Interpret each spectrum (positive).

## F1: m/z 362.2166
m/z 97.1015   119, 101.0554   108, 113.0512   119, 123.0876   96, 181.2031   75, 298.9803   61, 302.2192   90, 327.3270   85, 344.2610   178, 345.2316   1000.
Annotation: Ion formula C17H32NO7+; adduct and structure open. A better scan would help confirm this. Retention 7.2 min.

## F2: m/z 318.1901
m/z 95.0850   61 [C7H11+], 97.0644   398 [C6H9O+], 99.0436   1000 [C5H7O2+], 101.0593   146 [C5H9O2+], 111.0435   50 [C6H7O2+], 113.0596   112 [C6H9O2+], 115.0750   340 [C6H11O2+], 123.0801   93 [C8H11O+], 125.0595   64 [C7H9O2+], 157.0855   355 [C8H13O3+].
Annotation: Ion C15H28NO6+, likely [M+NH4]+ of C15H24O6; structure open. Estimated probability 0.88. Retention 7.2 min.
Structure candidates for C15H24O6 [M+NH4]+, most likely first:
  CC=COC1C(C2COC(C)(C)O2)OC2OC(C)(C)OC21, p=0.11
  not listed, p=0.89

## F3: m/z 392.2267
m/z 97.0644   1000 [C6H9O+], 99.0436   883 [C5H7O2+], 101.0593   521 [C5H9O2+], 109.1007   474 [C8H13+], 113.0593   682 [C6H9O2+], 115.0755   538 [C6H11O2+], 123.0802   378 [C8H11O+], 123.1161   290 [C9H15+], 374.2361   395, 374.3058   299.
Annotation: Tentative composition C18H34NO8+. A better scan would help confirm this. Estimated probability 0.80. Retention 7.2 min.

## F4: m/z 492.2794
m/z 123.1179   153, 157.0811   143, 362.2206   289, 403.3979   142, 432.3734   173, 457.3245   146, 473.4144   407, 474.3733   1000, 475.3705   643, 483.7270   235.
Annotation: Ion formula C23H42NO10+; adduct and structure open. A better scan would help confirm this. Retention 7.3 min.

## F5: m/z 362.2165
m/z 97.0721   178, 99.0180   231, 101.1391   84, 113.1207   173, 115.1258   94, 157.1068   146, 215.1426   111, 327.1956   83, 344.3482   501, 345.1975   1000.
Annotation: Ion formula C17H32NO7+; adduct and structure open. A better scan would help confirm this. Retention 7.3 min.

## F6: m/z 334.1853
m/z 97.0642   1000 [C6H9O+], 99.0438   551 [C5H7O2+], 101.0594   469 [C5H9O2+], 109.0647   374 [C7H9O+], 113.0593   579 [C6H9O2+], 115.0753   444 [C6H11O2+], 123.0813   339 [C8H11O+], 131.0703   429 [C6H11O3+], 169.0853   481 [C9H13O3+], 241.2719   421.
Annotation: Ion C15H28NO7+, likely [M+NH4]+ of C15H24O7; structure open. A better scan would help confirm this. Estimated probability 0.74. Retention 7.3 min.

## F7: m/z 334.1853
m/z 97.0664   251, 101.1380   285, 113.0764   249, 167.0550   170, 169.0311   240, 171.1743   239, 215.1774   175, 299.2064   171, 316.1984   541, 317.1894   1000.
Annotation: Tentative composition C15H28NO7+. A better scan would help confirm this. Retention 7.3 min.

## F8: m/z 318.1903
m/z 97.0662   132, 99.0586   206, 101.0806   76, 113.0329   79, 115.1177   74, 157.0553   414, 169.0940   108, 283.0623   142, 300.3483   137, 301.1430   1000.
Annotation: Ion formula C15H28NO6+; adduct and structure open. A better scan would help confirm this. Much of the strong signal is not assigned to this ion. Retention 7.3 min.

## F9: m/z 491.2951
m/z 95.0847   297 [C7H11+], 97.0643   835 [C6H9O+], 99.0436   1000 [C5H7O2+], 101.0591   279 [C5H9O2+], 111.0802   317 [C7H11O+], 113.0594   518 [C6H9O2+], 115.0751   439 [C6H11O2+], 123.0806   294 [C8H11O+], 131.0700   516 [C6H11O3+], 474.4668   463.
Annotation: Tentative composition C23H43N2O9+. Estimated probability 0.57. Retention 7.4 min.
Structure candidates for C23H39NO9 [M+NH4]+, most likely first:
  C=C1CC(OC)(C(O)C(=O)NC2OCOC3C2OC(CCO)C(C)(C)C3OC)OC(C)C1C, p=0.10
  not listed, p=0.90

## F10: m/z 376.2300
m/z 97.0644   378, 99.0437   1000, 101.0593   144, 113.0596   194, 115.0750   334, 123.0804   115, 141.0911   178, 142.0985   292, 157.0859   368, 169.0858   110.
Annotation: Candidate ion formulas, none certain: C16H35NNaO7+, score 0.74; C18H34NO7+, score 0.26. The first would be C16H35NO7 as [M+Na]+. Under C16H35NNaO7+: assigned ions: 169.0858 C9H13O3+, 157.0859 C8H13O3+, 141.0911 C8H13O2+, 123.0804 C8H11O+, 115.0750 C6H11O2+, 113.0596 C6H9O2+, 101.0593 C5H9O2+, 99.0437 C5H7O2+, 97.0644 C6H9O+. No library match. Retention 7.4 min.

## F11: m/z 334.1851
m/z 97.0642   1000 [C6H9O+], 99.0438   609 [C5H7O2+], 101.0592   742 [C5H9O2+], 113.0595   687 [C6H9O2+], 115.0751   504 [C6H11O2+], 123.0806   653 [C8H11O+], 131.0702   465 [C6H11O3+], 169.0859   336 [C9H13O3+], 215.1280   455 [C11H19O4+], 274.1800   288.
Annotation: Ion C15H28NO7+, likely [M+NH4]+ of C15H24O7; structure open. A better scan would help confirm this. Estimated probability 0.75. Retention 7.5 min.

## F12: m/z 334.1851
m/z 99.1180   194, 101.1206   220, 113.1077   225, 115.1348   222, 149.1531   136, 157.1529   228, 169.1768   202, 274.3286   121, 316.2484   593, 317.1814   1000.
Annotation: Ion formula C15H28NO7+; adduct and structure open. A better scan would help confirm this. Retention 7.5 min.

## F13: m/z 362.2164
m/z 97.0643   588 [C6H9O+], 99.0436   1000 [C5H7O2+], 101.0596   358 [C5H9O2+], 109.1011   208 [C8H13+], 111.0803   171 [C7H11O+], 113.0595   335 [C6H9O2+], 115.0750   378 [C6H11O2+], 123.0803   315 [C8H11O+], 131.0702   187 [C6H11O3+], 157.0854   220 [C8H13O3+].
Annotation: Ion C17H32NO7+, likely [M+NH4]+ of C17H28O7; structure open. Estimated probability 0.80. Retention 7.5 min.

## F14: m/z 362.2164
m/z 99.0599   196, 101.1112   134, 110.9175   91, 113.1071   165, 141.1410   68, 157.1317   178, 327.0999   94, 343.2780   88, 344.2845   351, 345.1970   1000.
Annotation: Ion formula C17H32NO7+; adduct and structure open. A better scan would help confirm this. Much of the strong signal is not assigned to this ion. Retention 7.5 min.

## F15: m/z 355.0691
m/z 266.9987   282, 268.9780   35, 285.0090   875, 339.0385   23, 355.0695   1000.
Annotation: Reads as siloxane background ion. Estimated probability 0.95. Retention 7.5 min.

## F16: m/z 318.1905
m/z 97.0648   121 [C6H9O+], 99.0914   171, 101.0718   53, 113.0698   79, 123.1173   61 [C9H15+], 157.0593   291, 169.1049   116, 243.1321   53, 283.2732   103, 301.1653   1000 [C15H25O6+].
Annotation: Ion C15H28NO6+, likely [M+NH4]+ of C15H24O6; structure open. A better scan would help confirm this. Estimated probability 0.87. Retention 7.6 min.

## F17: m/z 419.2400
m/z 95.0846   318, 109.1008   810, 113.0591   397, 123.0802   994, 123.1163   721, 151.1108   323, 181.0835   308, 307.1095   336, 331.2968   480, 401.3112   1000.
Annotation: Low-mass fragments fit 123.1163 C9H15+, 109.1008 C8H13+. No formula scored well. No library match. Retention 7.6 min.

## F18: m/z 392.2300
m/z 97.0641   1000 [C6H9O+], 99.0436   988 [C5H7O2+], 101.0593   628 [C5H9O2+], 113.0593   995 [C6H9O2+], 115.0749   636 [C6H11O2+], 123.0803   688 [C8H11O+], 141.0909   428 [C8H13O2+], 157.0869   315 [C8H13O3+], 374.2321   319, 374.3110   351.
Annotation: Tentative composition C18H34NO8+. Estimated probability 0.64. Retention 7.6 min.

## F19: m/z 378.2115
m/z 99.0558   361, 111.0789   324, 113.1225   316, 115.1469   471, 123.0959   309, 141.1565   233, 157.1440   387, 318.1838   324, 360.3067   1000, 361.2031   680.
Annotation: Low-mass fragments fit 157.1440 C7H17N4+, 115.1469 C8H19+, 99.0558 C4H7N2O+. No formula scored well. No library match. Retention 7.7 min.

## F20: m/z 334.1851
m/z 97.0644   1000 [C6H9O+], 99.0438   624 [C5H7O2+], 101.0592   739 [C5H9O2+], 113.0591   445 [C6H9O2+], 115.0752   563 [C6H11O2+], 123.0802   565 [C8H11O+], 131.0699   427 [C6H11O3+], 169.0858   613 [C9H13O3+], 215.1266   530 [C11H19O4+], 241.2719   640.
Annotation: Ion C15H28NO7+, likely [M+NH4]+ of C15H24O7; structure open. A better scan would help confirm this. Estimated probability 0.74. Retention 7.7 min.

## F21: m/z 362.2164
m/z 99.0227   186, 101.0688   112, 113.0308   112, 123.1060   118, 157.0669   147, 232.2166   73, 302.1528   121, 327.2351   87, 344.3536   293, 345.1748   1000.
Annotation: Tentative composition C17H32NO7+. A better scan would help confirm this. Retention 7.7 min.

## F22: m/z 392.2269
m/z 95.0846   296 [C7H11+], 97.0645   726 [C6H9O+], 99.0436   1000 [C5H7O2+], 101.0593   325 [C5H9O2+], 109.1012   402 [C8H13+], 113.0594   746 [C6H9O2+], 115.0750   406 [C6H11O2+], 123.0799   445 [C8H11O+], 149.0231   392 [C8H5O3+], 374.2410   257.
Annotation: Tentative composition C18H34NO8+. Estimated probability 0.64. Retention 7.7 min.

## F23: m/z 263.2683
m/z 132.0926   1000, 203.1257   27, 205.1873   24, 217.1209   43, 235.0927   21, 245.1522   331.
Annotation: Tentative composition C14H35N2O2+. A better scan would help confirm this. Retention 7.8 min.

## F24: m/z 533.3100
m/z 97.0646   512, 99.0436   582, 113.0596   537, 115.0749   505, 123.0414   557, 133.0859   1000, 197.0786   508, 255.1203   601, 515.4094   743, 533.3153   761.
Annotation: No formula scored well. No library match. Retention 7.8 min.

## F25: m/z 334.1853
m/z 95.0852   411 [C7H11+], 97.0643   1000 [C6H9O+], 99.0436   687 [C5H7O2+], 101.0593   853 [C5H9O2+], 113.0591   562 [C6H9O2+], 115.0749   620 [C6H11O2+], 131.0700   503 [C6H11O3+], 169.0858   522 [C9H13O3+], 215.1271   513 [C11H19O4+], 241.2710   324.
Annotation: Ion C15H28NO7+, likely [M+NH4]+ of C15H24O7; structure open. A better scan would help confirm this. Estimated probability 0.75. Retention 7.9 min.

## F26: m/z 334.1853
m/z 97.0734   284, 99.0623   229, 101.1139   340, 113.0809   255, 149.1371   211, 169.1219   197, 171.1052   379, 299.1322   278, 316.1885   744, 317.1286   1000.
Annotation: Ion formula C15H28NO7+; adduct and structure open. A better scan would help confirm this. Retention 7.9 min.

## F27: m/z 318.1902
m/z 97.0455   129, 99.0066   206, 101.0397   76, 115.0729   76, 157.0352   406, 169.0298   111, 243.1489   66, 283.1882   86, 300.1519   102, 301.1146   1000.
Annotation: Ion formula C15H28NO6+; adduct and structure open. A better scan would help confirm this. Much of the strong signal is not assigned to this ion. Retention 7.9 min.

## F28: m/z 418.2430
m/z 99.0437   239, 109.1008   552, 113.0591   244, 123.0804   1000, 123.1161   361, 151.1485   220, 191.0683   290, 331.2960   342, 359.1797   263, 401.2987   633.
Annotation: Low-mass fragments fit 151.1485 C11H19+, 109.1008 C8H13+. No formula scored well. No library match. Retention 7.9 min.

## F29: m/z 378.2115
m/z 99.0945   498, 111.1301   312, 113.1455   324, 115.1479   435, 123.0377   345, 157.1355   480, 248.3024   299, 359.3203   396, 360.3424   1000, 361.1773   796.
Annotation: Tentative composition C17H32NO8+. A better scan would help confirm this. Much of the strong signal is not assigned to this ion. Retention 8.0 min.

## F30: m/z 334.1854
m/z 97.0643   1000 [C6H9O+], 99.0435   684 [C5H7O2+], 101.0593   602 [C5H9O2+], 109.0645   557 [C7H9O+], 113.0591   494 [C6H9O2+], 115.0752   440 [C6H11O2+], 131.0699   487 [C6H11O3+], 169.0852   545 [C9H13O3+], 215.1273   743 [C11H19O4+], 241.2717   523.
Annotation: Ion C15H28NO7+, likely [M+NH4]+ of C15H24O7; structure open. A better scan would help confirm this. Estimated probability 0.70. Retention 8.0 min.

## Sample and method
Acquired on: LTQ Velos ETD
Sample: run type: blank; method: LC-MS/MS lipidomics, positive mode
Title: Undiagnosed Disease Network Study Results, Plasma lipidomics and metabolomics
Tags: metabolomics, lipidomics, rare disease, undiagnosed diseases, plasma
